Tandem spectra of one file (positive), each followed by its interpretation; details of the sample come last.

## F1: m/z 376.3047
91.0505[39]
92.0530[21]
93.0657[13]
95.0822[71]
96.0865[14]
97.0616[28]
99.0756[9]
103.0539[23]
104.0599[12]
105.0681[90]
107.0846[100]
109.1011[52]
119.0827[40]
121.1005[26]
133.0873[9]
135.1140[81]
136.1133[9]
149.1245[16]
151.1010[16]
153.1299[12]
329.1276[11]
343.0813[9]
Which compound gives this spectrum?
Ion formula probably C20H42NO5+. Some main peaks are unassigned, so the spectrum may be mixed. Elutes at 20.1 min.

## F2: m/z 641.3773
95.0816[3]
97.0244[6]
109.0291[6] C6H5O2+
109.1020[4] C8H13+
145.0495[6] C6H9O4+
369.2633[54] C21H37O5+
370.2661[12]
387.2740[100] C21H39O6+
388.2770[26]
389.2787[4]
443.2978[6] C24H43O7+
What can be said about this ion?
Ion formula probably C30H57O14+. Elutes at 20.1 min.

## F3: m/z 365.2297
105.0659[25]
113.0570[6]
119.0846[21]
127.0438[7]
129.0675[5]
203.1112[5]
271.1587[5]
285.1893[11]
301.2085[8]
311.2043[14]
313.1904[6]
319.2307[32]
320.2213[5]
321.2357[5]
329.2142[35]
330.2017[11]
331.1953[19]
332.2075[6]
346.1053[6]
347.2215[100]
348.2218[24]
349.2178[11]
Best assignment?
Ion formula probably C21H33O5+. Elutes at 20.3 min.

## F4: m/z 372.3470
283.2647[100] C18H35O2+ (loss of C4H11NO)
284.2611[21]
329.1190[4]
357.1893[4]
372.3465[92] C22H46NO3+ (precursor)
Identity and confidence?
Ion formula probably C22H46NO3+. A better scan would help confirm this. (p = 0.82). Elutes at 20.9 min.

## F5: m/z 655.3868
98.9856[6]
101.0600[12] C5H9O2+
109.0210[6]
109.1009[9] C8H13+
145.0464[8]
295.7134[6]
313.2729[100] C19H37O3+
314.2817[9]
331.2827[64] C19H39O4+
332.2834[16]
335.2397[6] C17H35O6+
338.1025[6]
340.3248[6]
349.1882[8] C16H29O8+
356.3264[6]
380.7290[6]
456.0797[6]
459.2923[23] C24H43O8+
479.2768[6]
537.4696[7]
568.1856[6]
641.4938[8]
What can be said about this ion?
Ion formula probably C31H59O14+. (p = 0.54). Elutes at 22.7 min.

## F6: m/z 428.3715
102.0785[3]
108.0386[3]
109.0956[3]
111.0559[2]
283.2016[2]
295.1085[3]
309.2784[63] C20H37O2+
310.2792[23]
311.2865[4]
333.1695[3]
345.2224[3]
348.1421[3]
353.1473[5]
357.1961[3]
371.1450[3]
383.1328[4]
393.2697[7]
396.1783[3]
409.2503[4]
411.2870[4]
426.2980[3]
428.3720[100] C25H50NO4+ (precursor)
Identity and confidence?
Ion formula probably C25H50NO4+. (p = 0.54). Elutes at 20.9 min.

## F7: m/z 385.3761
324.3253[100] C21H42NO+ (loss of C2H7NO)
325.3280[24]
385.3779[14] C23H49N2O2+ (precursor)
What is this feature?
C23H49N2O2+; most likely C23H48N2O2 as [M+H]+. No structure assigned. (p = 0.72). Elutes at 21.8 min.
Ranked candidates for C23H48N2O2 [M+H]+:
- 49% N,N-dimethyl-3-(octadecanoylamino)propan-1-amine oxide, CCCCCCCCCCCCCCCCCC(=O)NCCC[N+](C)(C)[O-]
- 51% not listed

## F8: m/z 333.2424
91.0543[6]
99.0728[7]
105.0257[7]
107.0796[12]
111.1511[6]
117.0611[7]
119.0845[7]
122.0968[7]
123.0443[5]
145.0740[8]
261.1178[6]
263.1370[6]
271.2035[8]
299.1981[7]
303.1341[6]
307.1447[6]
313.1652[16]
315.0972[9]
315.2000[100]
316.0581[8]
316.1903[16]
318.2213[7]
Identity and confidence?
Low-mass fragments fit 122.0968 C8H12N+, 107.0796 C3H11N2O2+. Elutes at 21.9 min.

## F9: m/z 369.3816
324.3229[52] C21H42NO+ (loss of C2H7N)
325.3260[11]
369.3845[100] C23H49N2O+ (precursor)
What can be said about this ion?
Ion formula probably C23H49N2O+. (p = 0.63). Elutes at 21.8 min.
Ranked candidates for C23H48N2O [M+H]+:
- 12% Stearamidopropyl dimethylamine, CCCCCCCCCCCCCCCCCC(=O)NCCCN(C)C
- 9% N-[3-(dimethylamino)propyl]-16-methylheptadecanamide, CC(C)CCCCCCCCCCCCCCC(=O)NCCCN(C)C
- 79% not listed

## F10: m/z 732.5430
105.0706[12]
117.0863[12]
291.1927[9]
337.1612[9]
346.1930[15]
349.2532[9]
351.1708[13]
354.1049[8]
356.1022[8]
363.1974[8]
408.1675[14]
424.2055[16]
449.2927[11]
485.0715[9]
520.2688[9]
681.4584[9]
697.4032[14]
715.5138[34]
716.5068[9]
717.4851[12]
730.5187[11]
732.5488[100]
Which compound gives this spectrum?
Neutral losses: NH3 to 715.5138. Ranked ion formulas (unconfirmed): C43H74NO8+ (score 0.26, explains 71%). Elutes at 21.5 min.

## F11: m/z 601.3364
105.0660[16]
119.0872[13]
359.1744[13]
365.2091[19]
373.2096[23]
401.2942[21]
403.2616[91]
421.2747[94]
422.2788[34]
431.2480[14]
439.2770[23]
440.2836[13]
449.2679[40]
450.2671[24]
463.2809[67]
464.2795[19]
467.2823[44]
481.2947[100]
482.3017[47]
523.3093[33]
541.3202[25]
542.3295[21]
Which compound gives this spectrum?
Neutral losses: C6H10O5 to 439.2770, C6H12O6 to 421.2747. Elutes at 22.7 min.

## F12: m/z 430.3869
311.2930[100] C20H39O2+
312.2990[21]
430.3880[95] C25H52NO4+ (precursor)
What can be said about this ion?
[M]+ of C25H52NO4; a weak lead is bis(2-hydroxyethyl)-methyl-(2-octadecanoyloxyethyl)azanium, CCCCCCCCCCCCCCCCCC(=O)OCC[N+](C)(CCO)CCO or something close to it. (p = 0.62). Elutes at 22.5 min.
Ranked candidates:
- 62% bis(2-hydroxyethyl)-methyl-(2-octadecanoyloxyethyl)azanium, CCCCCCCCCCCCCCCCCC(=O)OCC[N+](C)(CCO)CCO as [M]+
- 4% 2-(2-prop-2-enoxyethoxy)ethyl octadecanoate, C=CCOCCOCCOC(=O)CCCCCCCCCCCCCCCCC as [M+NH4]+
- 3% 2-[2-[2-(methylamino)ethoxy]ethoxy]ethyl octadecanoate, CCCCCCCCCCCCCCCCCC(=O)OCCOCCOCCNC as [M+H]+
- 31% not listed

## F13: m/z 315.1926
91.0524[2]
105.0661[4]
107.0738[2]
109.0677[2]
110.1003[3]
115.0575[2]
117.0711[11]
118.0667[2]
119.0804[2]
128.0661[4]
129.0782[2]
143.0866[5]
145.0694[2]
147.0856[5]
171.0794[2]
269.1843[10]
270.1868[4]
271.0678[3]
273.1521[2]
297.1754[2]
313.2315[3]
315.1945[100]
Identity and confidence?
Ion formula probably C20H27O3+. A better scan would help confirm this. Elutes at 21.9 min.

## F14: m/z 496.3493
109.0959[4]
299.2564[100] C18H35O3+
300.2598[14]
317.2692[18] C18H37O4+
318.2697[4]
369.2618[16] C21H37O5+
387.2739[10] C21H39O6+
Best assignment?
Likely the lipid MGMG 15:0 (C24H46O9, [M+NH4]+). (p = 0.76). Elutes at 22.1 min.

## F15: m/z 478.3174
264.0779[3]
266.0725[3]
276.2725[2]
285.1330[4]
299.1546[3] C21H19N2+
301.1899[3]
363.1468[4]
369.1378[2]
369.2620[4]
390.1905[8]
391.2052[3]
392.2206[2]
405.2135[12]
406.2373[4]
420.2413[3] C29H30N3+ (loss of C4H10)
421.2472[3]
434.2563[39] C30H32N3+ (loss of C3H8)
435.2584[8]
448.2817[4]
449.2779[2]
476.1830[2]
478.3209[100] C33H40N3+ (precursor)
Annotation?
[M+H]+ of C33H39N3, probably CCN=C1C=CC(=C(c2ccc(N(CC)CC)cc2)c2ccc(N(CC)CC)cc2)c2ccccc21. (p = 0.71). Elutes at 20.6 min.
Ranked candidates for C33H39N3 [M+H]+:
- 71% CCN=C1C=CC(=C(c2ccc(N(CC)CC)cc2)c2ccc(N(CC)CC)cc2)c2ccccc21
- 29% not listed

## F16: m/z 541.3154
105.0685[10]
107.0871[18]
130.0385[6]
283.2642[7] C18H35O2+
315.1979[7]
327.1655[6]
331.2017[7] C22H28NaO+
347.2061[5]
365.2120[31]
366.2140[13]
403.2502[26] C24H35O5+
421.2714[100]
422.2757[41]
423.2814[8]
425.2283[22] C24H34NaO5+
449.2742[7]
463.2760[13] C28H40NaO4+ (loss of C2H6O3)
481.2934[86]
482.2959[14]
483.2949[11]
524.2717[6]
539.2795[12]
Identity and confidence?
Ion formula probably C30H46NaO7+. (p = 0.54). Elutes at 22.2 min.
Ranked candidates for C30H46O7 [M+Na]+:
- 29% COC(=O)CCC(C)C1CCC2C3C(OC(C)=O)CC4CC(=O)C(C)CC4(C)C3CC(OC(C)=O)C12C
- 71% not listed

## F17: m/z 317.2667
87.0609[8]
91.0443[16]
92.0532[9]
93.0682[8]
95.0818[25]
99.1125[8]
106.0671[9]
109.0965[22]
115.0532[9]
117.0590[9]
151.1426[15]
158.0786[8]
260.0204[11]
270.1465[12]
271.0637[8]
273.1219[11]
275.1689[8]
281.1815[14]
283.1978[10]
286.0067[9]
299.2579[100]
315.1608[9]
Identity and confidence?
A weak lead: MG 15:0, C18H36O4, [M+H]+. Elutes at 20.9 min.

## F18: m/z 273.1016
105.0291[1]
107.0785[1]
109.0954[4]
113.0349[5]
129.0628[2]
140.0484[18] C10H6N+
141.0648[1]
147.0696[1]
158.0759[2]
166.0470[2]
167.0621[3]
169.0281[1]
184.0757[2] C12H10NO+ (loss of C6H3N)
185.0612[1]
209.1486[2]
211.1308[1]
255.0925[1] C18H11N2+ (loss of H2O)
256.0824[1]
267.1084[1]
271.0869[1]
271.1636[1]
273.1019[100] C18H13N2O+ (precursor)
Best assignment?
C18H13N2O+; most likely C18H12N2O as [M+H]+. No structure assigned. A better scan would help confirm this. (p = 0.88). Elutes at 21.9 min.
Ranked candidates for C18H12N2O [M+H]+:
- 10% phenyl(9H-pyrido[3,4-b]indol-1-yl)methanone, O=C(c1ccccc1)c1nccc2c1[nH]c1ccccc12
- 90% not listed

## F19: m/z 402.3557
270.1507[3]
283.2619[100] C18H35O2+
284.2659[20]
402.3557[86] C23H48NO4+ (precursor)
What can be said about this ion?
Ion formula probably C23H48NO4+. A better scan would help confirm this. (p = 0.63). Elutes at 20.4 min.
Ranked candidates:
- 36% 2-hexadecanoyloxyethyl-bis(2-hydroxyethyl)-methylazanium, CCCCCCCCCCCCCCCC(=O)OCC[N+](C)(CCO)CCO as [M]+
- 3% 2-[2-[2-(methylamino)ethoxy]ethoxy]ethyl hexadecanoate, CCCCCCCCCCCCCCCC(=O)OCCOCCOCCNC as [M+H]+
- 61% not listed

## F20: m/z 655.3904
95.0826[4]
97.0240[3]
109.0277[6] C6H5O2+
109.1003[4]
383.2792[59] C22H39O5+
384.2834[13]
401.2896[100] C22H41O6+
402.2919[28]
457.3122[5] C25H45O7+
Best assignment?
Ion formula probably C31H59O14+. Elutes at 21.7 min.

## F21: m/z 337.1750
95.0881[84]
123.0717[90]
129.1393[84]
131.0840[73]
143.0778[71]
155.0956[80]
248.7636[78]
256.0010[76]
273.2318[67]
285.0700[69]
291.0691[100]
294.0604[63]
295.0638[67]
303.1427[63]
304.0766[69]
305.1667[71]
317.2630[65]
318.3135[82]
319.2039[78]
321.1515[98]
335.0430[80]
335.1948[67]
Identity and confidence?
Ion formula probably C20H26NaO3+. This ion alone may not settle the call. Some main peaks are unassigned, so the spectrum may be mixed. Elutes at 22.0 min.

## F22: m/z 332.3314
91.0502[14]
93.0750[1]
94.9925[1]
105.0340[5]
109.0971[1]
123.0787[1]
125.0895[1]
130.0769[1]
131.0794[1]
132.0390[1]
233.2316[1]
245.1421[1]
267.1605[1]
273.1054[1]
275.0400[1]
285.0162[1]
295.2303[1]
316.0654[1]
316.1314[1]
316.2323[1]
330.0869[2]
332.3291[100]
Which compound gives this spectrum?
Ion formula C23H42N+; adduct and structure open. A better scan would help confirm this. Elutes at 20.8 min.

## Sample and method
Species: Bacteria (unidentified marine isolate)
Instrument: micrOTOF-Q II
Extract: ethyl acetate
Insecticidal activity class: C
Material: bacterial culture extract
Method: C18 reverse phase, ESI positive, micrOTOF-Q II
Medium: A1 liquid medium
Data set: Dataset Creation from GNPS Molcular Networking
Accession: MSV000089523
